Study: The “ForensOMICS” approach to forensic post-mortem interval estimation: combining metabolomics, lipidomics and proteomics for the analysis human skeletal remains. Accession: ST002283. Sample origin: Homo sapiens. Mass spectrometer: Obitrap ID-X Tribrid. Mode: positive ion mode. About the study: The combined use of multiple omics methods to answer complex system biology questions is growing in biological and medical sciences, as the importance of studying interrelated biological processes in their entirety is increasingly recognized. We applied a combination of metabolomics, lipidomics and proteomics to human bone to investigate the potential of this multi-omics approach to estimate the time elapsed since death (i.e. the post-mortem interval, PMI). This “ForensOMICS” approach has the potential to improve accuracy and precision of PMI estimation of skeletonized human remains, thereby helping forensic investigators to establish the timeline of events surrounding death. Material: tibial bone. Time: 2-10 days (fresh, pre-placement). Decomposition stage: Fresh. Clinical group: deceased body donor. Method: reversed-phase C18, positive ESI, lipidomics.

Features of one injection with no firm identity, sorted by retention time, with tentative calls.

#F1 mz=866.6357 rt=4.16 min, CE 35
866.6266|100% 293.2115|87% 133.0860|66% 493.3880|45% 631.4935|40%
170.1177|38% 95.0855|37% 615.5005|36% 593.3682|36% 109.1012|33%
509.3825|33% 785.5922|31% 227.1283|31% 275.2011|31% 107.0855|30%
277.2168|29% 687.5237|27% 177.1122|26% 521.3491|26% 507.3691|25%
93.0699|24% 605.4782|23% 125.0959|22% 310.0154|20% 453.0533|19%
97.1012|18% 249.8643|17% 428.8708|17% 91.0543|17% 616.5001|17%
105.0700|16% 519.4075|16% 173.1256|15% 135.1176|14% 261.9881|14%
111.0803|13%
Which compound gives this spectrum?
By mass alone: 170.1177 C9H16NO2+, 125.0959 C8H13O+, 111.0803 C7H11O+, 109.1012 C8H13+, 107.0855 C8H11+, 105.0700 C8H9+, 97.1012 C7H13+, 95.0855 C7H11+, 93.0699 C7H9+, 91.0543 C7H7+. The spectrum may be mixed.

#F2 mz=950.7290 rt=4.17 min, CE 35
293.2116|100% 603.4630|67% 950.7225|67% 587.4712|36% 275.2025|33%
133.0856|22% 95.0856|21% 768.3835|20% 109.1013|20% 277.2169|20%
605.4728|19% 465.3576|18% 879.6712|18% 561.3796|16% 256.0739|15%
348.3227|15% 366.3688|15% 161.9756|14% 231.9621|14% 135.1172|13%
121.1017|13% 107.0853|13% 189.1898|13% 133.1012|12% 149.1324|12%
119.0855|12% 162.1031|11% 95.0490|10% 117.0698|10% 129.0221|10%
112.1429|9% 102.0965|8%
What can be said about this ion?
By mass alone: 149.1324 C11H17+, 119.0855 C9H11+, 117.0698 C9H9+, 109.1013 C8H13+, 107.0853 C8H11+, 95.0856 C7H11+, 95.0490 C6H7O+.

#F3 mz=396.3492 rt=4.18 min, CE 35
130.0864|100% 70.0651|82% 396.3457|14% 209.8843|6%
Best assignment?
Best ion formula, uncertain: C24H46NO3+. This scan alone may not settle the call.
Structure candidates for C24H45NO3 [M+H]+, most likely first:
- 0.10 CCCCCCCCCCCCCCOC(=O)C1CCCN1C(=O)CCCC
- 0.90 other
Peak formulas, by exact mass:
- 70.0651 C4H8N+
- 130.0864 C6H12NO2+
- 396.3457 precursor

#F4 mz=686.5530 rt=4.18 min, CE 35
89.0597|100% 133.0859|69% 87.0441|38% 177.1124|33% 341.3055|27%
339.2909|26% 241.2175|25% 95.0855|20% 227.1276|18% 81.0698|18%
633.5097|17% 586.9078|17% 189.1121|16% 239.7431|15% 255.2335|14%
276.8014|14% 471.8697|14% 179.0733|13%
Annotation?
By mass alone: 95.0855 C7H11+, 89.0597 C4H9O2+, 87.0441 C4H7O2+, 81.0698 C6H9+. The spectrum may be mixed.

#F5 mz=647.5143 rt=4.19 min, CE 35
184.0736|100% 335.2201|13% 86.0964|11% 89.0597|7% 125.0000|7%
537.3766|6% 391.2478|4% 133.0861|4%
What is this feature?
By mass alone: 89.0597 C4H9O2+, 86.0964 C5H12N+. The spectrum may be mixed.

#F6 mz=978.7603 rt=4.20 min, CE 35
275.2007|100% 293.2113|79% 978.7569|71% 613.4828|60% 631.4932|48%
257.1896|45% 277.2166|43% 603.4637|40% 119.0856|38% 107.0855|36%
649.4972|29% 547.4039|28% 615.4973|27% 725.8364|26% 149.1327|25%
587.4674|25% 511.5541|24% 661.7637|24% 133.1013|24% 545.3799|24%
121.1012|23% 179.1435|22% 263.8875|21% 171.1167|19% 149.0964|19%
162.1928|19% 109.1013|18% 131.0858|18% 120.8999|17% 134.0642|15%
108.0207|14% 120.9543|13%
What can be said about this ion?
By mass alone: 171.1167 C13H15+, 149.1327 C11H17+, 149.0964 C10H13O+, 131.0858 C10H11+, 119.0856 C9H11+, 109.1013 C8H13+, 107.0855 C8H11+.

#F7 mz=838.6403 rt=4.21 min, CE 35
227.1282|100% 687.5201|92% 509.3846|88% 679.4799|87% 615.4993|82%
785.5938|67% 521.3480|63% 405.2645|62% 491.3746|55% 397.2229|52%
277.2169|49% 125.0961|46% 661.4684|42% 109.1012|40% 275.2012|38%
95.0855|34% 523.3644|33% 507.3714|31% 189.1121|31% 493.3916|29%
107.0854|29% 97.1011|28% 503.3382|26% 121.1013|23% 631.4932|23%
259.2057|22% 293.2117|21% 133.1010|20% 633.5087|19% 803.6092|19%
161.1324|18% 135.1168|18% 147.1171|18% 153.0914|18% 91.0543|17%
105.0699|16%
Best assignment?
By mass alone: 161.1324 C12H17+, 153.0914 C9H13O2+, 147.1171 C11H15+, 125.0961 C8H13O+, 109.1012 C8H13+, 107.0854 C8H11+, 105.0699 C8H9+, 97.1011 C7H13+, 95.0855 C7H11+, 91.0543 C7H7+.

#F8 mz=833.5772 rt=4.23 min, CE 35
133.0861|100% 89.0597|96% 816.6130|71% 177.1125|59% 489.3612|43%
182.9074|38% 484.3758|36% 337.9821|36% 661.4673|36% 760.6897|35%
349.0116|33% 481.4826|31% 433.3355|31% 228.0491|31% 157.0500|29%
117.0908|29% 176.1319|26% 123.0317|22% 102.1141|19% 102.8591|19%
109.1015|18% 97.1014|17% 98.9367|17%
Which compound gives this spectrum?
By mass alone: 109.1015 C8H13+, 97.1014 C7H13+, 89.0597 C4H9O2+.

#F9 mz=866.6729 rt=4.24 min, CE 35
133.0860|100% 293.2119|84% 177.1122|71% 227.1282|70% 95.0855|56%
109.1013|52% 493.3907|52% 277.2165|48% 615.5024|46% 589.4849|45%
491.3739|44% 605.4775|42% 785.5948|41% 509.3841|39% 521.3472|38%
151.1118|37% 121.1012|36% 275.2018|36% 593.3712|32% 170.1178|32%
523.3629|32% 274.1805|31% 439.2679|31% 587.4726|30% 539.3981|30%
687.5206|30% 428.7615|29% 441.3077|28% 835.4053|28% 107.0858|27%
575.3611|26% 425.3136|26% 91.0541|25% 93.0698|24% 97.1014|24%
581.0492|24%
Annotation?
By mass alone: 170.1178 C9H16NO2+, 151.1118 C10H15O+, 109.1013 C8H13+, 107.0858 C8H11+, 97.1014 C7H13+, 95.0855 C7H11+, 93.0698 C7H9+, 91.0541 C7H7+.

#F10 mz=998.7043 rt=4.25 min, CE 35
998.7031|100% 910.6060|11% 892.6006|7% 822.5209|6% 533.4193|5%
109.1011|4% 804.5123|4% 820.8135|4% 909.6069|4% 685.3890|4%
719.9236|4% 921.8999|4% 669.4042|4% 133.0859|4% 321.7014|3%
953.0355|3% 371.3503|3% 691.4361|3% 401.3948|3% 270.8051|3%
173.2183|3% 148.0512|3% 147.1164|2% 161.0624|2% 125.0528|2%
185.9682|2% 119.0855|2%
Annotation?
By mass alone: 147.1164 C11H15+, 119.0855 C9H11+, 109.1011 C8H13+.

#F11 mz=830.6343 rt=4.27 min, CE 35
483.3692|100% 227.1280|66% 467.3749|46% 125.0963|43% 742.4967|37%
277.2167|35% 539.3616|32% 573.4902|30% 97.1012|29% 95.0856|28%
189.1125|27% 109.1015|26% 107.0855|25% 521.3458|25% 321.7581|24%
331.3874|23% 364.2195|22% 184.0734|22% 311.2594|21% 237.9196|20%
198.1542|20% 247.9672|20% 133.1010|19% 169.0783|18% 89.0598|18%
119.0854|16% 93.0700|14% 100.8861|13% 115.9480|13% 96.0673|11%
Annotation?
By mass alone: 125.0963 C8H13O+, 119.0854 C9H11+, 109.1015 C8H13+, 107.0855 C8H11+, 97.1012 C7H13+, 95.0856 C7H11+, 93.0700 C7H9+, 89.0598 C4H9O2+.

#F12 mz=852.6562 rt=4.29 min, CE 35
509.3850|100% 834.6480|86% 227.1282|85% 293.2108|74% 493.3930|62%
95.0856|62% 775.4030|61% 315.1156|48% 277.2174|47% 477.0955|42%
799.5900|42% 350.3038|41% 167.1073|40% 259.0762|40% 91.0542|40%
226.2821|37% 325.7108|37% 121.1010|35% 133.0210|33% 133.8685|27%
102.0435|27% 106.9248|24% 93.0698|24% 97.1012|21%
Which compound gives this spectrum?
By mass alone: 167.1073 C10H15O2+, 97.1012 C7H13+, 95.0856 C7H11+, 93.0698 C7H9+, 91.0542 C7H7+.

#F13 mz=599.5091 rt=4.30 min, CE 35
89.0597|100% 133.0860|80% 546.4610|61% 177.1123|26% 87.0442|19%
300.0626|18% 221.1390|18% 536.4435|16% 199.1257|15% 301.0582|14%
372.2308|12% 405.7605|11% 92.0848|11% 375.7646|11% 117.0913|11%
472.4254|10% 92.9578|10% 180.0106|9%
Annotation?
By mass alone: 117.0913 C6H13O2+, 89.0597 C4H9O2+, 87.0442 C4H7O2+.

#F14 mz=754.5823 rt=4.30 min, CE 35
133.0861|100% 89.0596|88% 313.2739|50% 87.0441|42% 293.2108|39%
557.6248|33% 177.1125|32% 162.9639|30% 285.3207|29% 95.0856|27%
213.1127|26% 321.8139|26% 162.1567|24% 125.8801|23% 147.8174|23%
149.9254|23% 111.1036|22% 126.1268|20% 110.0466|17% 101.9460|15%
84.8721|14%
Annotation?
Tentative formulas, best first: C43H80NO9+ (score 0.55, explains 53%); C41H81NNaO9+ (score 0.13, explains 58%). Top candidate: [M+H]+ of C43H79NO9. If C43H80NO9+: fragments: 313.2739 C19H37O3+, 293.2108 C18H29O3+, 213.1127 C11H17O4+, 126.1268 C8H16N+, 95.0856 C7H11+, 87.0441 C4H7O2+. The spectrum may be mixed.

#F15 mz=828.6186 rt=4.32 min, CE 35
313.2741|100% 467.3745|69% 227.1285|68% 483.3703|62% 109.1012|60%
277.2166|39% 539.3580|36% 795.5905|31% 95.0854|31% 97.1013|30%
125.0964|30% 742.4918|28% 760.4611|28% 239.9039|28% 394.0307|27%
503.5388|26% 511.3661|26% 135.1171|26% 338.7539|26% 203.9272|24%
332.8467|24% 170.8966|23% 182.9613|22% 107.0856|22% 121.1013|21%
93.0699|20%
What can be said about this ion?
By mass alone: 125.0964 C8H13O+, 109.1012 C8H13+, 107.0856 C8H11+, 97.1013 C7H13+, 95.0854 C7H11+, 93.0699 C7H9+.
